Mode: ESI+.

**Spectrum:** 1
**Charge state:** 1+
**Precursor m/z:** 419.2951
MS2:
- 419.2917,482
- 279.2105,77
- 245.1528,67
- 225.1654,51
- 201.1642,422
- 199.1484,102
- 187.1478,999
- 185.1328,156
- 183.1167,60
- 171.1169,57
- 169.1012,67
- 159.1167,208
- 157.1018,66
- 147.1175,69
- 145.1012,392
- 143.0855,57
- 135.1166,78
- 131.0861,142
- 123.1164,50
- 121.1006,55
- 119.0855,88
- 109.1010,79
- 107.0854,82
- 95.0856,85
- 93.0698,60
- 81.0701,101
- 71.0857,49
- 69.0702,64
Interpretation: Ion formula probably C29H39O2+. Another ion of the same compound would help confirm this. Confidence 0.73. Elutes at 6.3 min.
Annotated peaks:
69.0702: C5H9+
71.0857: C5H11+
81.0701: C6H9+
93.0698: C7H9+
95.0856: C7H11+
107.0854: C8H11+
109.1010: C8H13+
119.0855: C9H11+
121.1006: C9H13+
123.1164: C9H15+
131.0861: C10H11+
135.1166: C10H15+
143.0855: C11H11+
145.1012: C11H13+
147.1175: C11H15+
157.1018: C12H13+
159.1167: C12H15+
169.1012: C13H13+
171.1169: C13H15+
183.1167: C14H15+
185.1328: C14H17+
187.1478: C14H19+
199.1484: C15H19+
201.1642: C15H21+
245.1528: C16H21O2+
279.2105: C21H27+
419.2917: C29H39O2+ precursor

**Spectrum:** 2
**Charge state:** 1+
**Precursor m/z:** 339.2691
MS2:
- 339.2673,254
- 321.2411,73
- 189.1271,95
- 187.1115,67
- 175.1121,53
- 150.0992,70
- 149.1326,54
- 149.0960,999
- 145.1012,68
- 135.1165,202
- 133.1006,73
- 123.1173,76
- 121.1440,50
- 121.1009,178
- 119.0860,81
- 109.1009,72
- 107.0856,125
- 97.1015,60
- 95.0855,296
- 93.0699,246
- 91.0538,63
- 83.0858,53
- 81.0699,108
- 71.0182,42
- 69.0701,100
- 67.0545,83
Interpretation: Ranked ion formulas (unconfirmed): C24H35O+ (score 0.55, explains 93%). Under C24H35O+: assigned ions: 189.1271 C13H17O+, 187.1115 C13H15O+, 175.1121 C12H15O+, 149.1326 C11H17+, 149.0960 C10H13O+, 145.1012 C11H13+, 135.1165 C10H15+, 133.1006 C10H13+, 123.1173 C9H15+, 121.1009 C9H13+, 119.0860 C9H11+, 109.1009 C8H13+, 107.0856 C8H11+, 97.1015 C7H13+, 95.0855 C7H11+, 93.0699 C7H9+, 91.0538 C7H7+, 83.0858 C6H11+, 81.0699 C6H9+, 69.0701 C5H9+, 67.0545 C5H7+. Elutes at 6.3 min.

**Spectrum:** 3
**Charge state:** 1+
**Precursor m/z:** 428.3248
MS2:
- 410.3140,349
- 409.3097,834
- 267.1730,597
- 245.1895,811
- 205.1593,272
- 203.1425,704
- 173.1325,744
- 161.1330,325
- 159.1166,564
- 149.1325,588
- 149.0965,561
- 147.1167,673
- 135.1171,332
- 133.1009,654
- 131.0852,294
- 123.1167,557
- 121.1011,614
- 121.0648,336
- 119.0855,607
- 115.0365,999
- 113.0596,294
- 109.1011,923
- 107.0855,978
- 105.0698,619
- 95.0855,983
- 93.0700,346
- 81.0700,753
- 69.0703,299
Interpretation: Ion formula probably C28H43O3+. The selected precursor is its M+1 isotope peak. Confidence 0.60. Elutes at 6.3 min.

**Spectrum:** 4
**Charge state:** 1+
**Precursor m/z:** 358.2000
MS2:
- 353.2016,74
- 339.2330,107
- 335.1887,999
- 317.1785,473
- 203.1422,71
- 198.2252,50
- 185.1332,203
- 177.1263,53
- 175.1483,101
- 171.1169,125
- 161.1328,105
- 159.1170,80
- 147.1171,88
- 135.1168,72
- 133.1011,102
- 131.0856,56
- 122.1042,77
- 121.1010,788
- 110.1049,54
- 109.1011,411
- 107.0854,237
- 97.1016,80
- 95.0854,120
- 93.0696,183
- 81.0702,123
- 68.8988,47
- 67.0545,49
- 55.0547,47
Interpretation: By mass alone: 171.1169 C13H15+, 161.1328 C12H17+, 159.1170 C12H15+, 147.1171 C11H15+, 135.1168 C10H15+, 133.1011 C10H13+, 131.0856 C10H11+, 121.1010 C9H13+, 109.1011 C8H13+, 107.0854 C8H11+, 97.1016 C7H13+, 95.0854 C7H11+, 93.0696 C7H9+, 81.0702 C6H9+. Elutes at 6.3 min.

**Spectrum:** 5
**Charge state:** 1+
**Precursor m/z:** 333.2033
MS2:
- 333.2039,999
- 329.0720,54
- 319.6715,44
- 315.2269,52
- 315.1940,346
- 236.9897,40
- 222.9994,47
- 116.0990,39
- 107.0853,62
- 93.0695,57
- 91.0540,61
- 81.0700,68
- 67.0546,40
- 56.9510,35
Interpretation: Ion formula probably C18H30NaO4+. Confidence 0.87. Elutes at 6.4 min.
Annotated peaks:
67.0546: C5H7+
81.0700: C6H9+
91.0540: C7H7+
93.0695: C7H9+
107.0853: C8H11+
315.1940: C18H28NaO3+ (H2O lost)
333.2039: C18H30NaO4+ precursor

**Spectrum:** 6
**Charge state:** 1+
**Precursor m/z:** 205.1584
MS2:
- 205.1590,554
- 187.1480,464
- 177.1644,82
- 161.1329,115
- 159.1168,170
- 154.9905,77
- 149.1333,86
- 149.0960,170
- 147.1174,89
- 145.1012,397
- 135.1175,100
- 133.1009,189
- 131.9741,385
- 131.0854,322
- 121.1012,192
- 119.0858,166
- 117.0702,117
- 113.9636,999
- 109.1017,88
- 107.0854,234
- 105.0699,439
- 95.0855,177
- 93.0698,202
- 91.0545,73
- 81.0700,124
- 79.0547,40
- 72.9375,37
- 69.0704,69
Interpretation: Composition C14H21O+; not identified further. Confidence 1.00. Elutes at 6.4 min.
Annotated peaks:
69.0704: C5H9+
79.0547: C6H7+
81.0700: C6H9+
91.0545: C7H7+
93.0698: C7H9+
95.0855: C7H11+
105.0699: C8H9+
107.0854: C8H11+ (C6H10O lost)
109.1017: C8H13+ (C6H8O lost)
117.0702: C9H9+ (C5H12O lost)
119.0858: C9H11+ (C5H10O lost)
121.1012: C9H13+ (C5H8O lost)
131.0854: C10H11+ (C4H10O lost)
133.1009: C10H13+ (C4H8O lost)
135.1175: C10H15+ (C4H6O lost)
145.1012: C11H13+ (C3H8O lost)
147.1174: C11H15+ (C3H6O lost)
149.0960: C10H13O+ (C4H8 lost)
149.1333: C11H17+ (C3H4O lost)
159.1168: C12H15+ (C2H6O lost)
161.1329: C12H17+ (C2H4O lost)
177.1644: C13H21+ (CO lost)
187.1480: C14H19+ (H2O lost)
205.1590: C14H21O+ precursor

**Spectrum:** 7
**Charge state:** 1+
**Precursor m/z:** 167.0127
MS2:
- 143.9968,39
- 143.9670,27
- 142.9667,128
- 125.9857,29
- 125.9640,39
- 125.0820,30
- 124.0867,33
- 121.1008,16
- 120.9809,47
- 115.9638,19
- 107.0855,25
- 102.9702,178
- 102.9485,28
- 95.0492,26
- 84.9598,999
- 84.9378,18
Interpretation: Reads as inorganic or metal-containing ion. Confidence 0.80. Elutes at 6.4 min.

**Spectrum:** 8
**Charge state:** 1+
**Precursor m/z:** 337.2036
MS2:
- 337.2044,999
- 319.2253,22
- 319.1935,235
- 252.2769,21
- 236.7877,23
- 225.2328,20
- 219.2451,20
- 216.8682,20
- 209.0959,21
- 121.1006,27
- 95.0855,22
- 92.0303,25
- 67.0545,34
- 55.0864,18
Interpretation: Ranked ion formulas (unconfirmed): C19H30ClN2O+ (score 0.53, explains 55%); C16H33O5S+ (score 0.21, explains 43%); C18H30N2O2P+ (score 0.14, explains 55%). The first would be C19H29ClN2O as [M+H]+. Under C19H30ClN2O+: fragment formulas: 319.1935 C19H28ClN2+, 121.1006 C9H13+, 95.0855 C7H11+, 67.0545 C5H7+. Losses from the precursor: H2O to 319.1935. Elutes at 6.5 min.

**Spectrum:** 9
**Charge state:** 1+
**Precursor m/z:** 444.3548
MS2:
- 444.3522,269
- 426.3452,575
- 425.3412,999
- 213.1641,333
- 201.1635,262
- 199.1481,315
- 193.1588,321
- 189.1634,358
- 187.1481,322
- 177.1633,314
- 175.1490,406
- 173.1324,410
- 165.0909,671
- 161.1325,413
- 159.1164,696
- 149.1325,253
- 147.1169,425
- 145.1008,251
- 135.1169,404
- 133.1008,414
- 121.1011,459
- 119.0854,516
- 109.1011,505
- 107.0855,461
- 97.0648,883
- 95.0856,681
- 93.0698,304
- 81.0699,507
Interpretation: Composition C29H47O3+; not identified further. The selected precursor is its M+1 isotope peak. Confidence 0.97. Elutes at 6.5 min.

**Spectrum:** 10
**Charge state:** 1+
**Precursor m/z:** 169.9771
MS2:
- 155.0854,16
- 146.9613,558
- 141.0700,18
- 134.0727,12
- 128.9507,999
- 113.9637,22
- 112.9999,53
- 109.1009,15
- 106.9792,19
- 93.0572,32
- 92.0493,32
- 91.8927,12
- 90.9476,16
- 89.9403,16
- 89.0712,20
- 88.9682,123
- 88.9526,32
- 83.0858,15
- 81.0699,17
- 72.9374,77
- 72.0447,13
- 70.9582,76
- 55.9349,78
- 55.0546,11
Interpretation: Reads as inorganic or metal-containing ion. Confidence 0.80. Elutes at 6.5 min.

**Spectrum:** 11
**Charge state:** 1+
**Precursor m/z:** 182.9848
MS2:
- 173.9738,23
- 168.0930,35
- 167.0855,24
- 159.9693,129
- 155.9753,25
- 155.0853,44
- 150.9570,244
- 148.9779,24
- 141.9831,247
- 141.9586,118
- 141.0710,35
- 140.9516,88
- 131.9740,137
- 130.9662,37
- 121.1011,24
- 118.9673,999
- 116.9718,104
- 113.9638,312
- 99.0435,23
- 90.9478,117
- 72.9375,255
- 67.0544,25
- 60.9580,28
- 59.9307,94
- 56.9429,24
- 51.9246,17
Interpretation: Reads as inorganic or metal-containing ion. Confidence 0.80. Elutes at 6.5 min.

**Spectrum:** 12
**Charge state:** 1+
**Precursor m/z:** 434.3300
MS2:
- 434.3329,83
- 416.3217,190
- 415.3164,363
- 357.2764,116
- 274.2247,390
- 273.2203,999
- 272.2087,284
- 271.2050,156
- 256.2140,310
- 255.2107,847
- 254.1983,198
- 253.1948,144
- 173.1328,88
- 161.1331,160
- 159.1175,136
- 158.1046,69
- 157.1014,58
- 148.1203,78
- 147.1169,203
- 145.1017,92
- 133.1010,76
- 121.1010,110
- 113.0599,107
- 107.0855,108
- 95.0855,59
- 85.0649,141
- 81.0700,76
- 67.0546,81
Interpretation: By mass alone: 173.1328 C13H17+, 161.1331 C12H17+, 159.1175 C12H15+, 157.1014 C12H13+, 147.1169 C11H15+, 145.1017 C11H13+, 133.1010 C10H13+, 121.1010 C9H13+, 113.0599 C6H9O2+, 107.0855 C8H11+, 95.0855 C7H11+, 85.0649 C5H9O+, 81.0700 C6H9+, 67.0546 C5H7+. Elutes at 6.5 min.

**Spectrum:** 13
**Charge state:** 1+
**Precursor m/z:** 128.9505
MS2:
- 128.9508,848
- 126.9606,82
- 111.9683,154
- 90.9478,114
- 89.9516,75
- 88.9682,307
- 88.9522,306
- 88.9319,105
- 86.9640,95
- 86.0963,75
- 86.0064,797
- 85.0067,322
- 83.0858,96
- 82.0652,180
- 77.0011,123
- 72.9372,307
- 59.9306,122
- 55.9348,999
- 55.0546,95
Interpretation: Reads as inorganic or metal-containing ion. Confidence 0.80. Elutes at 6.5 min.

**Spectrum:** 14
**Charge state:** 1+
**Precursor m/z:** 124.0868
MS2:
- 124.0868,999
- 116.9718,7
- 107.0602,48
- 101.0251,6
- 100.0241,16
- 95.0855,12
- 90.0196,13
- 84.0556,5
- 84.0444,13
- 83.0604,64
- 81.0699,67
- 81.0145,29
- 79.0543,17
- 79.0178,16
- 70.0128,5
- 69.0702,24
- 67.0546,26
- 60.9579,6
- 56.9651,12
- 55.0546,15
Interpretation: Composition C6H10N3+; not identified further. Elutes at 6.5 min.

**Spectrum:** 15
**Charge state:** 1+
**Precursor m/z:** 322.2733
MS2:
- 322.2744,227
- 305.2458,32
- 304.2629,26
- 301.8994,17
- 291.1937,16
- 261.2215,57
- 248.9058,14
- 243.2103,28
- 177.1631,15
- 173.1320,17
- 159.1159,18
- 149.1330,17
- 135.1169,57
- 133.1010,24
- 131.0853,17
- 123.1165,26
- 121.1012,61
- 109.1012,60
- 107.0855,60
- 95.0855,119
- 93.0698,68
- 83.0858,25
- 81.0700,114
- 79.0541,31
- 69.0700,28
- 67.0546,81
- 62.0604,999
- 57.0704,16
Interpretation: Tentatively the lipid NAE 18:3 (C20H35NO2, [M+H]+). Confidence 0.98. Elutes at 6.6 min.
Annotated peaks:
62.0604: C2H8NO+
67.0546: C5H7+
81.0700: C6H9+
93.0698: C7H9+
95.0855: C7H11+
107.0855: C8H11+
109.1012: C8H13+
121.1012: C9H13+
135.1169: C10H15+
261.2215: C18H29O+ (C2H7NO lost)
322.2744: C20H36NO2+ precursor

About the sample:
Source: Mus musculus
MS platform: Q Exactive
Study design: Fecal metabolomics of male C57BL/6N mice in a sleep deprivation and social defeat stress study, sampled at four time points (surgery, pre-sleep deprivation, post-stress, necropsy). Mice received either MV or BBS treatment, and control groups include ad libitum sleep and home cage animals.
Latitude and longitude as deposited: 42.06 N, 87.67 W
Extract: methanol-water (1:1)
Strain: C57BL/6N
Method: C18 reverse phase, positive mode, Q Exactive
Treatment: BBS (control)
Time: post stress
Material: stool
Sleep: sleep deprivation
Data set: ONR Primary - Stool
Keywords: sleep, GNPS, ONR, Stool, Metabolomics
Repository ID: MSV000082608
